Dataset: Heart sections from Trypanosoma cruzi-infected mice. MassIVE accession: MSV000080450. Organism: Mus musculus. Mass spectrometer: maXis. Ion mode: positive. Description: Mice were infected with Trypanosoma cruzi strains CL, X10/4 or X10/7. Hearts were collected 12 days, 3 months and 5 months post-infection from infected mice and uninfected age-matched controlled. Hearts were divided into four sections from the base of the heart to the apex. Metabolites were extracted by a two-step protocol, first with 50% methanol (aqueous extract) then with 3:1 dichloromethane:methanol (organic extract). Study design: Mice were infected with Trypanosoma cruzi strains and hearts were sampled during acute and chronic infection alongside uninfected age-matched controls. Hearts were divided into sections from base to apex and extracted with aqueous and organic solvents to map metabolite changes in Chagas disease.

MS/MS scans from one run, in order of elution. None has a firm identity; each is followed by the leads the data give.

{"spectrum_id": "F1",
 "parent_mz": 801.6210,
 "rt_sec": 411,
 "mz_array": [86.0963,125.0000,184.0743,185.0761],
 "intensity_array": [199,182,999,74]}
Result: Tentative composition C45H87NO8P+.

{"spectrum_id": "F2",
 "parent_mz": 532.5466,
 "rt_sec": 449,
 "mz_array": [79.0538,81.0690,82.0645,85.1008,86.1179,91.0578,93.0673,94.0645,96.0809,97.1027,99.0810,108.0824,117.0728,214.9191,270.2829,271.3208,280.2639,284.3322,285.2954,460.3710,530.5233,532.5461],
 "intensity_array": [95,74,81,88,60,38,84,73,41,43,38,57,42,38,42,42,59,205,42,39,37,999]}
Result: Small ions: 108.0824 C7H10N+, 97.1027 C7H13+, 85.1008 C6H13+. Candidate ion formulas, none certain: C36H70NO+ (60% of fragment height). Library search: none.

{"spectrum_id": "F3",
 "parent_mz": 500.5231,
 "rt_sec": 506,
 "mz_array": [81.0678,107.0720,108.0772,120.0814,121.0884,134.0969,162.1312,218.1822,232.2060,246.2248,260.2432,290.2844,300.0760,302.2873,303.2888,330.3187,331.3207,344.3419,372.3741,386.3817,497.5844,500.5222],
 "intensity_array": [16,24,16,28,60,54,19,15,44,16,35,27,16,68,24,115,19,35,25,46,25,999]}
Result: Small ions: 120.0814 C8H10N+. Candidate ion formulas, none certain: C35H66N+ (68% of fragment height). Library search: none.

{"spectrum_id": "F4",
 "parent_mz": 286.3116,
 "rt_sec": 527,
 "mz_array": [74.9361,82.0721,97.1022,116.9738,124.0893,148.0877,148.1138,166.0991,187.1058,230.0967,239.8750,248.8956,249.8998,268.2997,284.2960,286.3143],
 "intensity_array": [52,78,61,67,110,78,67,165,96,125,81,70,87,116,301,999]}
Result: Precursor loses H2O to 268.2997. No formula scored well. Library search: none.

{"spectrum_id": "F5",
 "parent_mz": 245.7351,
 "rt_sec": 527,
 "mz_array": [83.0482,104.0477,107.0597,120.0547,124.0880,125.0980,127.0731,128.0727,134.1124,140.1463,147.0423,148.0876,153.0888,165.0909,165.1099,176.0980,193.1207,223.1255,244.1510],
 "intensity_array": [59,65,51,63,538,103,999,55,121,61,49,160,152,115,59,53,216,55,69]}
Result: No formula scored well. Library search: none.
